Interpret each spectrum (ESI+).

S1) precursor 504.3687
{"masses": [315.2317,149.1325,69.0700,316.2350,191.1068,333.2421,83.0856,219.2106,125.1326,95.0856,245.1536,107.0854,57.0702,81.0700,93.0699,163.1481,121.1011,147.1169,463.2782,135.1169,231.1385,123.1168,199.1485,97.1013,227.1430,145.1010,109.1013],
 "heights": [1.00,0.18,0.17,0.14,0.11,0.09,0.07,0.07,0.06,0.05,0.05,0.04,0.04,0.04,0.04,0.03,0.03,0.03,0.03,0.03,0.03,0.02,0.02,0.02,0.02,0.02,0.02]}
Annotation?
Ion C30H50NO5+, likely [M+NH4]+ of C30H46O5; structure open. (p = 0.89). Retention 7.9 min.
Peak assignments: 57.0702 C4H9+; 69.0700 C5H9+; 83.0856 C6H11+; 95.0856 C7H11+; 107.0854 C8H11+; 125.1326 C9H17+; 149.1325 C11H17+; 191.1068 C12H15O2+; 219.2106 C16H27+; 245.1536 C16H21O2+; 315.2317 C21H31O2+; 333.2421 C21H33O3+

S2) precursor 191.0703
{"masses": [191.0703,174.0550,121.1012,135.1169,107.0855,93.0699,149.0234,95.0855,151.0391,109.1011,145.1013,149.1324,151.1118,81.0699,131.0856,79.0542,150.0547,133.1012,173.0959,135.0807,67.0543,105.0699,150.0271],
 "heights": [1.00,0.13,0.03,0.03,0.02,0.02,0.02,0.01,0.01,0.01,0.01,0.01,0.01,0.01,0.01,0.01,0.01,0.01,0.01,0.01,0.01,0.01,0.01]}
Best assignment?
Best ion formula, uncertain: C11H11O3+. May be an in-source fragment. Retention 8.1 min.

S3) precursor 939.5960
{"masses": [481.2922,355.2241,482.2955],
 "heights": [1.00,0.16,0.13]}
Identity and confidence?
Ion C56H84NaO10+, likely [2M+Na]+ of C28H42O5; structure open. Another ion of the same compound would help confirm this. (p = 0.70). Retention 8.0 min.
Peak assignments: 355.2241 C21H32NaO3+; 481.2922 C28H42NaO5+

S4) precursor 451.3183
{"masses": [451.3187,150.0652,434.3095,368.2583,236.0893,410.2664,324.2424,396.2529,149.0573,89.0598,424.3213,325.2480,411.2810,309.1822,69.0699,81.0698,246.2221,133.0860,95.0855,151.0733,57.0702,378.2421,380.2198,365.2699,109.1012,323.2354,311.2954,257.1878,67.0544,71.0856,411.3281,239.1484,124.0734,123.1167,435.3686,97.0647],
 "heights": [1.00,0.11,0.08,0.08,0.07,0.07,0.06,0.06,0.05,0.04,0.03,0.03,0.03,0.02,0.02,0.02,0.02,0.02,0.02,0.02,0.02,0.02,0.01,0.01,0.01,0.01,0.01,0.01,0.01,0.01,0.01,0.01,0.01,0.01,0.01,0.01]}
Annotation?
Best ion formula, uncertain: C28H44NaO3+. A better scan would help confirm this. Retention 8.1 min.

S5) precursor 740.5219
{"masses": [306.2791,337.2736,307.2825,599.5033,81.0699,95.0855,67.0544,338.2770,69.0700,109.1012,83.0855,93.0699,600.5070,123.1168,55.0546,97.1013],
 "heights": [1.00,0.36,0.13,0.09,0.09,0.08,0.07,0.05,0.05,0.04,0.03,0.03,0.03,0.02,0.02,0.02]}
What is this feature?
Tentatively LNAPE 18:2/N-18:2, CCCCCC=CCC=CCCCCCCCC(=O)NCCOP(=O)(O)OCC(O)COC(=O)CCCCCCCC=CCC=CCCCCC or a related isomer (C41H74NO8P, [M+H]+). Likely class: Glycerophospholipids. (p = 0.63). Retention 8.0 min.
Possible structures for C41H74NO8P [M+H]+ (probability): LNAPE 18:2/N-18:2, CCCCCC=CCC=CCCCCCCCC(=O)NCCOP(=O)(O)OCC(O)COC(=O)CCCCCCCC=CCC=CCCCCC, p=0.63; not listed, p=0.37
Peak assignments: 67.0544 C5H7+; 69.0700 C5H9+; 81.0699 C6H9+; 95.0855 C7H11+; 109.1012 C8H13+; 306.2791 C20H36NO+; 337.2736 C21H37O3+; 599.5033 C39H67O4+

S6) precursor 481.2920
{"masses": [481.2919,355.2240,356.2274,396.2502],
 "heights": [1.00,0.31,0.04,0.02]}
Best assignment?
Ion C28H42NaO5+, likely [M+Na]+ of C28H42O5; structure open. Likely class: Prenol lipids. (p = 0.84). Retention 7.9 min.
Possible structures for C28H42O5 [M+Na]+ (probability): Chaxine B, CC(C)C(C)C=CC(C)C1CCC2C(=CC(=O)OC3(C)CCC(O)CC3=O)C(=O)CCC21C, p=0.30; CC(C)C(C)C=CC(C)C1CCC2C(=CC(=O)OC3CCC(C)(O)C(=O)C3)C(=O)CCC21C, p=0.05; not listed, p=0.65
Peak assignments: 355.2240 C21H32NaO3+; 481.2919 C28H42NaO5+ (precursor)

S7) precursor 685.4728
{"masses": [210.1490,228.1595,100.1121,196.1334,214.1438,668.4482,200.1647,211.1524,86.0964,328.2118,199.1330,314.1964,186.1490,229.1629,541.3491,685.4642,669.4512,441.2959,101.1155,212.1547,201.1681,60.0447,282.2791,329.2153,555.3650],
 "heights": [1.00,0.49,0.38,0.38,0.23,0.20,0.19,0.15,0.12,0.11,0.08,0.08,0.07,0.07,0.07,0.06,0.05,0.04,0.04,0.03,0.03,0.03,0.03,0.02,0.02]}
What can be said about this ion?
Ion C35H65N4O9+, likely [M+NH4]+ of C35H61N3O9; structure open. Likely class: Peptidomimetics. (p = 1.00). Retention 8.0 min.
Possible structures for C35H61N3O9 [M+NH4]+ (probability): Enniatin A1, CCC(C)C1C(=O)OC(C(C)C)C(=O)N(C)C(C(C)CC)C(=O)OC(C(C)C)C(=O)N(C)C(C(C)C)C(=O)OC(C(C)C)C(=O)N1C, p=0.10; CCC(C)C1C(=O)OC(C(C)C)C(=O)N(C)C(CC(C)C)C(=O)OC(C(C)C)C(=O)N(C)C(C(C)C)C(=O)OC(C(C)C)C(=O)N1C, p=0.03; not listed, p=0.87
Peak assignments: 86.0964 C5H12N+; 100.1121 C6H14N+; 186.1490 C10H20NO2+; 196.1334 C11H18NO2+; 199.1330 C11H19O3+; 200.1647 C11H22NO2+; 210.1490 C12H20NO2+; 214.1438 C11H20NO3+; 228.1595 C12H22NO3+; 314.1964 C16H28NO5+; 328.2118 C17H30NO5+; 441.2959 C23H41N2O6+; 541.3491 C28H49N2O8+; 668.4482 C35H62N3O9+

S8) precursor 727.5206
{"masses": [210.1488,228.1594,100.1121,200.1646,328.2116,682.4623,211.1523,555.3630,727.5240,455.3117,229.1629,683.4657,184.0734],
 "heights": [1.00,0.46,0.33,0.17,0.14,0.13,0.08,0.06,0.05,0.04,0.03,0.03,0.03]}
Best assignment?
Best ion formula, uncertain: C38H71N4O9+. (p = 0.59). Retention 8.0 min.
Peak assignments: 100.1121 C6H14N+; 200.1646 C11H22NO2+; 210.1488 C12H20NO2+; 228.1594 C12H22NO3+; 328.2116 C17H30NO5+; 455.3117 C24H43N2O6+; 555.3630 C29H51N2O8+; 682.4623 C36H64N3O9+; 727.5240 C38H71N4O9+ (precursor)

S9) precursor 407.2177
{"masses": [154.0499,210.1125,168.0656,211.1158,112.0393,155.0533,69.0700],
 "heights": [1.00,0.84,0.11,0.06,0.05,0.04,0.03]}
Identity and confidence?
Ranked ion formulas (unconfirmed): C21H31N2O6+ (87% of fragment height). Under C21H31N2O6+: fragment formulas: 210.1125 C11H16NO3+, 168.0656 C8H10NO3+, 154.0499 C7H8NO3+, 112.0393 C5H6NO2+. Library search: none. Retention 8.0 min.

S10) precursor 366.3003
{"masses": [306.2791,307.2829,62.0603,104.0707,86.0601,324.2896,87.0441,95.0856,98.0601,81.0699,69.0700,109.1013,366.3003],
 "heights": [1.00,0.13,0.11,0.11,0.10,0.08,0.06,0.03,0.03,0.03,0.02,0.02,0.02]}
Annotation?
Ion C22H40NO3+, likely [M+H]+ of C22H39NO3; structure open. Likely class: Fatty Acyls. (p = 0.84). Retention 8.0 min.
Possible structures for C22H39NO3 [M+H]+ (probability): CCCCCC=CCC=CCCCCCCCC(=O)NCCOC(C)=O (in silico), p=0.22; not listed, p=0.78
Peak assignments: 62.0603 C2H8NO+; 86.0601 C4H8NO+; 87.0441 C4H7O2+; 104.0707 C4H10NO2+; 306.2791 C20H36NO+; 324.2896 C20H38NO2+; 366.3003 C22H40NO3+ (precursor)

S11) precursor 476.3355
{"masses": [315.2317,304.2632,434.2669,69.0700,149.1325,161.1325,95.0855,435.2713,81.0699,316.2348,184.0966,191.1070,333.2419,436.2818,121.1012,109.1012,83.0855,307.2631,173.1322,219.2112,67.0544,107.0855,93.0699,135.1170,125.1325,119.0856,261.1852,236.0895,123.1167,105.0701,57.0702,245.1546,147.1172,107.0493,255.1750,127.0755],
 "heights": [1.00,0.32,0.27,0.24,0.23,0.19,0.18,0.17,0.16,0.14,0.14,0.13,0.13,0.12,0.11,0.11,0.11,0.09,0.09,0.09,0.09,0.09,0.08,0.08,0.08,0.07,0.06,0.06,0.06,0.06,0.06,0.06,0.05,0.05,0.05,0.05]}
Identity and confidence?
Ion C28H46NO5+, likely [M+H]+ of C28H45NO5; structure open. (p = 0.74). Retention 7.9 min.
Peak assignments: 57.0702 C4H9+; 67.0544 C5H7+; 69.0700 C5H9+; 81.0699 C6H9+; 83.0855 C6H11+; 93.0699 C7H9+; 95.0855 C7H11+; 105.0701 C8H9+; 107.0493 C7H7O+; 107.0855 C8H11+; 109.1012 C8H13+; 119.0856 C9H11+; 123.1167 C9H15+; 125.1325 C9H17+; 127.0755 C7H11O2+; 135.1170 C10H15+; 147.1172 C11H15+; 149.1325 C11H17+; 161.1325 C12H17+; 173.1322 C13H17+; 184.0966 C9H14NO3+; 191.1070 C12H15O2+; 219.2112 C16H27+; 245.1546 C16H21O2+; 255.1750 C18H23O+; 261.1852 C17H25O2+; 304.2632 C20H34NO+; 307.2631 C20H35O2+; 315.2317 C21H31O2+; 333.2419 C21H33O3+

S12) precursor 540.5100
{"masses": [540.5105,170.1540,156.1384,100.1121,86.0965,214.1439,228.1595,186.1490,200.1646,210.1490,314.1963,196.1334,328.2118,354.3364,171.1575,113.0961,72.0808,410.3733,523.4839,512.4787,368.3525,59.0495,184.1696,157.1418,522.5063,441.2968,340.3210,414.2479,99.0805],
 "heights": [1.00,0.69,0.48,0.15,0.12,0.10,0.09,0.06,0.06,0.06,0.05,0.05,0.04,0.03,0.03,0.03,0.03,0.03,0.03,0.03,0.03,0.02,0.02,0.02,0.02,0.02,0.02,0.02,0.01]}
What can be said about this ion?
Ranked ion formulas (unconfirmed): C32H66N3O3+ (89% of fragment height). If right, neutral C32H65N3O3, [M+H]+. Under C32H66N3O3+: peaks explained: 523.4839 C32H63N2O3+, 512.4787 C30H62N3O3+, 410.3733 C24H48N3O2+, 354.3364 C22H44NO2+, 228.1595 C12H22NO3+, 214.1439 C11H20NO3+, 210.1490 C12H20NO2+, 200.1646 C11H22NO2+, 196.1334 C11H18NO2+, 186.1490 C10H20NO2+, 170.1540 C10H20NO+, 156.1384 C9H18NO+, 113.0961 C7H13O+, 100.1121 C6H14N+, 86.0965 C5H12N+, 72.0808 C4H10N+. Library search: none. Retention 7.9 min.

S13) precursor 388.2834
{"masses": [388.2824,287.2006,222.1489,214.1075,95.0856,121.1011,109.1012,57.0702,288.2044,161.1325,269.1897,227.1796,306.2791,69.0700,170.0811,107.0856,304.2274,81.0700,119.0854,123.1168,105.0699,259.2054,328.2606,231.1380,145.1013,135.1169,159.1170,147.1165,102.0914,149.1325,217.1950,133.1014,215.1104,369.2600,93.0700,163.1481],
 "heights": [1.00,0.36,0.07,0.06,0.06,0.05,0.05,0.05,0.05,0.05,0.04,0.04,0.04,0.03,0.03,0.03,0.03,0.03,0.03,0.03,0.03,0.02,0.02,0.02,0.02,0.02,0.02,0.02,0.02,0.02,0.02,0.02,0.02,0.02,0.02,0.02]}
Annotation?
Best ion formula, uncertain: C22H39NNaO3+. Another ion of the same compound would help confirm this. (p = 0.85). Retention 8.0 min.
Peak assignments: 57.0702 C4H9+; 69.0700 C5H9+; 81.0700 C6H9+; 93.0700 C7H9+; 95.0856 C7H11+; 102.0914 C5H12NO+; 105.0699 C8H9+; 107.0856 C8H11+; 109.1012 C8H13+; 119.0854 C9H11+; 123.1168 C9H15+; 133.1014 C10H13+; 135.1169 C10H15+; 145.1013 C11H13+; 147.1165 C11H15+; 149.1325 C11H17+; 159.1170 C12H15+; 161.1325 C12H17+; 163.1481 C12H19+; 170.0811 C8H12NO3+; 217.1950 C16H25+; 222.1489 C13H20NO2+; 259.2054 C18H27O+; 269.1897 C19H25O+; 287.2006 C19H27O2+; 304.2274 C19H30NO2+; 306.2791 C20H36NO+; 328.2606 C20H35NNaO+; 388.2824 C22H39NNaO3+ (precursor)

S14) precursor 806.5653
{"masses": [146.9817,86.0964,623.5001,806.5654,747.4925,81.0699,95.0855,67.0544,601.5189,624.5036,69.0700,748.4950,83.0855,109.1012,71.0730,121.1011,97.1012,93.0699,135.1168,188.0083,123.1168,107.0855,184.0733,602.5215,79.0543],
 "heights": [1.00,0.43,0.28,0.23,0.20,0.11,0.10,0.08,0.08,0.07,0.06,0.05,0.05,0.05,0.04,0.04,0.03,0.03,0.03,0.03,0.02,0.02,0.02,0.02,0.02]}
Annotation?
Ion C44H82NNaO8P+, likely [M+Na]+ of C44H82NO8P; structure open. Likely class: Glycerophospholipids. (p = 0.84). Retention 8.0 min.
Peak assignments: 67.0544 C5H7+; 69.0700 C5H9+; 81.0699 C6H9+; 83.0855 C6H11+; 86.0964 C5H12N+; 95.0855 C7H11+; 109.1012 C8H13+; 146.9817 C2H5NaO4P+; 747.4925 C41H73NaO8P+; 806.5654 C44H82NNaO8P+ (precursor)

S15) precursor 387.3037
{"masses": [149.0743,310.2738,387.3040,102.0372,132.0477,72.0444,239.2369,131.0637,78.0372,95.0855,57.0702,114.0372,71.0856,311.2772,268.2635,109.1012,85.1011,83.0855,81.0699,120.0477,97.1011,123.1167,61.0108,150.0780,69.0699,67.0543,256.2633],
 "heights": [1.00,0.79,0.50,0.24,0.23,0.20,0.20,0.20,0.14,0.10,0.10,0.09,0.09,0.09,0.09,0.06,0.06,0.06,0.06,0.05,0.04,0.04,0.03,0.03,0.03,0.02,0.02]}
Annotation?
Ion C21H43N2O2S+, likely [M+H]+ of C21H42N2O2S; structure open. (p = 0.80). Retention 8.1 min.
Possible structures for C21H42N2O2S [M+H]+ (probability): CCCCCCCCCCCCCCCC(=O)NCCC(=O)NCCS (in silico), p=0.14; not listed, p=0.86
Peak assignments: 57.0702 C4H9+; 71.0856 C5H11+; 72.0444 C3H6NO+; 78.0372 C2H8NS+; 81.0699 C6H9+; 83.0855 C6H11+; 85.1011 C6H13+; 95.0855 C7H11+; 102.0372 C4H8NS+; 109.1012 C8H13+; 114.0372 C5H8NS+; 120.0477 C4H10NOS+; 131.0637 C5H11N2S+; 132.0477 C5H10NOS+; 149.0743 C5H13N2OS+; 239.2369 C16H31O+; 268.2635 C17H34NO+; 310.2738 C19H36NO2+; 387.3040 C21H43N2O2S+ (precursor)

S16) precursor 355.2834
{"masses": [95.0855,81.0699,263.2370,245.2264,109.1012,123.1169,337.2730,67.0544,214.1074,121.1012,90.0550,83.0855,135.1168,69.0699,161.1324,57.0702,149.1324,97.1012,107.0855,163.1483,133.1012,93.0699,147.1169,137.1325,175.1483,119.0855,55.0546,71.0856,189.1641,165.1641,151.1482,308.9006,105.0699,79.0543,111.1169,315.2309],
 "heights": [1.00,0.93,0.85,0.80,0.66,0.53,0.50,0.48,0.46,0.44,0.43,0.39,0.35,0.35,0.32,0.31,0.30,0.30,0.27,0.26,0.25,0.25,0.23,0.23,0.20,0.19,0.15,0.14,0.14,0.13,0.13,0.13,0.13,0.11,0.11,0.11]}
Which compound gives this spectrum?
Ion C21H39O4+, likely [M+H]+ of C21H38O4; structure open. (p = 0.96). Retention 7.8 min.
Peak assignments: 55.0546 C4H7+; 57.0702 C4H9+; 67.0544 C5H7+; 69.0699 C5H9+; 71.0856 C5H11+; 79.0543 C6H7+; 81.0699 C6H9+; 83.0855 C6H11+; 93.0699 C7H9+; 95.0855 C7H11+; 97.1012 C7H13+; 105.0699 C8H9+; 107.0855 C8H11+; 109.1012 C8H13+; 111.1169 C8H15+; 119.0855 C9H11+; 123.1169 C9H15+; 133.1012 C10H13+; 135.1168 C10H15+; 137.1325 C10H17+; 147.1169 C11H15+; 149.1324 C11H17+; 151.1482 C11H19+; 161.1324 C12H17+; 163.1483 C12H19+; 165.1641 C12H21+; 175.1483 C13H19+; 189.1641 C14H21+; 245.2264 C18H29+; 263.2370 C18H31O+; 337.2730 C21H37O3+

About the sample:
Species: Alternaria
Acquired on: Q Exactive
Sample: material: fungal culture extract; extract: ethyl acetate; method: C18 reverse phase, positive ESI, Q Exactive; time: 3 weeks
Dataset: Chemical and Genetic Fungal Diversity
